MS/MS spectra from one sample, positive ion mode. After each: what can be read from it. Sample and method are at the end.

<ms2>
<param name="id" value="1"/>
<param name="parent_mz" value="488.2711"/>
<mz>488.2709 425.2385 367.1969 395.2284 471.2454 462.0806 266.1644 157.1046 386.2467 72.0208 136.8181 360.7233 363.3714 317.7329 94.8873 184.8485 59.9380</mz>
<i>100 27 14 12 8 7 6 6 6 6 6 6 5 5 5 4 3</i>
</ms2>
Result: C20H42NO12+; most likely C20H38O12 as [M+NH4]+. No structure assigned. This scan alone may not settle the call. CE 10.
Chance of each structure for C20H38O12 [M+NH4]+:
- COC(=O)CCOCCOCCOCCOCCOCCOCCOCCOCC(=O)O: 0.22
- CC(=O)OCCOCCOCCOCCOCCOCCOCCOCCOCC(=O)O: 0.15
- O=CCOCCOCCOCCOCCOCCOCCOCCOCCOCC(=O)O (in silico): 0.03
- none of these: 0.60
Peaks:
- 488.2709 C20H42NO12+ precursor
- 471.2454 C20H39O12+ (loss of NH3)
- 425.2385 C19H37O10+ (loss of CH5NO2)
- 395.2284 C18H35O9+ (loss of C2H7NO3)
- 367.1969 C16H31O9+ (loss of C4H11NO3)

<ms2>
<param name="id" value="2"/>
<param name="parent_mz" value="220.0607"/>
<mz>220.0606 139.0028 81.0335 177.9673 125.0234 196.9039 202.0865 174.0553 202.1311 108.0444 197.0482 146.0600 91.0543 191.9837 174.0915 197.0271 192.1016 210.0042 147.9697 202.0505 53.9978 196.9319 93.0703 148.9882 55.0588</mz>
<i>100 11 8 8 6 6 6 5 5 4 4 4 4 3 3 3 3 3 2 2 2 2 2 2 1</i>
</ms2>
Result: C11H10NO4+; most likely C11H9NO4 as [M+H]+. No structure assigned. CE 15.

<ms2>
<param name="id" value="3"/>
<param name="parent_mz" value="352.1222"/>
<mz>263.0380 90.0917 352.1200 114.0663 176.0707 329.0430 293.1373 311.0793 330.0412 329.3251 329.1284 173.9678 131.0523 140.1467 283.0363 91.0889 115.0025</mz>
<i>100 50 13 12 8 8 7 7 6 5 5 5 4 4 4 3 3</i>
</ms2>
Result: Small ions: 114.0663 C4H8N3O+, 90.0917 C4H12NO+. Formula candidates: C17H22NO5S+ 0.40. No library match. CE 15.

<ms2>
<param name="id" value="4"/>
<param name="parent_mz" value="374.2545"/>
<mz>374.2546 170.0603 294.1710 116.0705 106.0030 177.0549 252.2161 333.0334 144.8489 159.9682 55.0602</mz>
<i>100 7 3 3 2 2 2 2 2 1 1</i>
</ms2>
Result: C19H36NO6+; most likely C19H35NO6 as [M+H]+. No structure assigned. This scan alone may not settle the call. CE 15.
Peaks:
- 374.2546 C19H36NO6+ precursor
- 294.1710 C16H24NO4+ (loss of C3H12O2)
- 177.0549 C10H9O3+ (loss of C9H27NO3)
- 170.0603 C11H8NO+
- 116.0705 C5H10NO2+

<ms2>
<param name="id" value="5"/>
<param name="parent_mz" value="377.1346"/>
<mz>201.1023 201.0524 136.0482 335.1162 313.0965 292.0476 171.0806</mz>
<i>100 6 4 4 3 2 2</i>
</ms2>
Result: Tentative composition C18H21N2O7+. CE 15.
Peaks:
- 201.1023 C12H13N2O+ (loss of C6H8O6)

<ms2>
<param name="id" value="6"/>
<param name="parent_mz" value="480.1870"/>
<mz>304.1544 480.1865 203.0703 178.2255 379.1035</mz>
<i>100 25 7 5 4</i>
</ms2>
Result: Neutral losses: C6H8O6 to 304.1544. Formula candidates: C23H30NO10+ 0.56. The first would be C23H26O10 as [M+NH4]+. If C23H30NO10+: fragments: 304.1544 C17H22NO4+, 203.0703 C12H11O3+. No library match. CE 15.

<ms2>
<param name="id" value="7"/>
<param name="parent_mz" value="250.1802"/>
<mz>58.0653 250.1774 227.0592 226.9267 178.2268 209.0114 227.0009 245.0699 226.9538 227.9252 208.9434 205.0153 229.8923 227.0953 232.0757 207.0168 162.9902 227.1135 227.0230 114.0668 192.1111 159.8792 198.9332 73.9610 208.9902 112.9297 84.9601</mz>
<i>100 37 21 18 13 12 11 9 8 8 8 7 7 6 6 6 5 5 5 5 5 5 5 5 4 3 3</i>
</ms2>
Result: C15H24NO2+; most likely C15H23NO2 as [M+H]+. No structure assigned. CE 20.
Chance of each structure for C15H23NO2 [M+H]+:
- N,O-Desmethyltramadol, CN(C)CC1CCCCC1(O)c1cccc(O)c1: 0.37
- COc1cccc(C2(O)CCCC2CN(C)C)c1: 0.03
- none of these: 0.60
Peaks:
- 58.0653 C3H8N+ (loss of C12H16O2)

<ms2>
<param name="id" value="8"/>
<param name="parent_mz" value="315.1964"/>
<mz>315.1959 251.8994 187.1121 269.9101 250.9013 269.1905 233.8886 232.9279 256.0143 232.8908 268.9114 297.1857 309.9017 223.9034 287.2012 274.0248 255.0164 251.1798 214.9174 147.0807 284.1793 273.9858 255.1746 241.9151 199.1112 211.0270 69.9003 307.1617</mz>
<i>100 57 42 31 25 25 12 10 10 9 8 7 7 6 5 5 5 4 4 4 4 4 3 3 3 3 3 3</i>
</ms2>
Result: The ion is C20H27O3+. May be an in-source fragment. CE 20.

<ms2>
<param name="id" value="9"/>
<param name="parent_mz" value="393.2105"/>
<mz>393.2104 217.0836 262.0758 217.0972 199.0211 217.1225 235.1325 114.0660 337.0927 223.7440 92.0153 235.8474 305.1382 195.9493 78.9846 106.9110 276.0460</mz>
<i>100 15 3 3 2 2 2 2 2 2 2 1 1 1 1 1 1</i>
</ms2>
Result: The ion is C16H34NaO9+. Another ion of the same compound would help confirm this. CE 20.

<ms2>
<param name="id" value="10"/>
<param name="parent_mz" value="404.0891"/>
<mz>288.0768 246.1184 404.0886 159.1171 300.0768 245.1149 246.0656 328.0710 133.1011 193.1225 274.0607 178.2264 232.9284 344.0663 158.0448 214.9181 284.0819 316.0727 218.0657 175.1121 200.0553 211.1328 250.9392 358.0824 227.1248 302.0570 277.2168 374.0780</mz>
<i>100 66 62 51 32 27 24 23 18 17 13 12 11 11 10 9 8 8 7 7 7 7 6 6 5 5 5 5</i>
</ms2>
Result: Small ions: 159.1171 C12H15+, 158.0448 C6H8NO4+, 133.1011 C10H13+. No confident formula. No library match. CE 20.

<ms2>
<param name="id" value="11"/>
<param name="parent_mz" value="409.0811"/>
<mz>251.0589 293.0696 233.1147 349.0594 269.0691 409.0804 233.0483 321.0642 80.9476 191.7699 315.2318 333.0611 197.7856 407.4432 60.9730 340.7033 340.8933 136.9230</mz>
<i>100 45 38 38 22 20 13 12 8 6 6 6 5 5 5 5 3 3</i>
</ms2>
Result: Neutral losses: C2H4O2 to 349.0594, C6H8O6 to 233.0483. No confident formula. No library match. CE 20.

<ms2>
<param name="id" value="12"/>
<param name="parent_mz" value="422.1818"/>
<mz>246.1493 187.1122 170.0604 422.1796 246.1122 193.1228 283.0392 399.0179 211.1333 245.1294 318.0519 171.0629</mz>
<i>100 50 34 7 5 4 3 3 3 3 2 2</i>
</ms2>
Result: Neutral losses: C6H8O6 to 246.1493. Formula candidates: C21H28NO8+ 0.57. The first would be C21H24O8 as [M+NH4]+. If C21H28NO8+: assigned ions: 246.1493 C15H20NO2+, 246.1122 C14H16NO3+, 193.1228 C12H17O2+, 187.1122 C13H15O+, 170.0604 C11H8NO+. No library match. CE 20.

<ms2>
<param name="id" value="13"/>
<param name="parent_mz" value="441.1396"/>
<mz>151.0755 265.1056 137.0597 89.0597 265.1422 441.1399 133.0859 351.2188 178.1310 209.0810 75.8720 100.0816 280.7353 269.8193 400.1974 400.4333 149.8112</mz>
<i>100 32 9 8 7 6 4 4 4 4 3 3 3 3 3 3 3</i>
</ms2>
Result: Small ions: 151.0755 C9H11O2+, 89.0597 C4H9O2+. Formula candidates: C17H27N2NaO8P+ 0.29. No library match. CE 20.

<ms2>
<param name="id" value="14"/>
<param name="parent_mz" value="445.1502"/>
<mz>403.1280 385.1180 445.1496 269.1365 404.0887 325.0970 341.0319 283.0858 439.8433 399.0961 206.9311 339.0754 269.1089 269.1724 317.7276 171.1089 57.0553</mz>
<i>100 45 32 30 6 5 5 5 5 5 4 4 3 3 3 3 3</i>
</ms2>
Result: No confident formula. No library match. CE 20.

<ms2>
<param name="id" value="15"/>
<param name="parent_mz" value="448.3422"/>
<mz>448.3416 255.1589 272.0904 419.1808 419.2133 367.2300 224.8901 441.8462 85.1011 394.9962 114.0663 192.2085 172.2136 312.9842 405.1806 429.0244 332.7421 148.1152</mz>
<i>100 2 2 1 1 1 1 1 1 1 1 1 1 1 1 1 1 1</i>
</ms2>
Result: Tentative composition C27H46NO4+. CE 20.

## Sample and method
Organism listed for the study: Homo sapiens
Dataset: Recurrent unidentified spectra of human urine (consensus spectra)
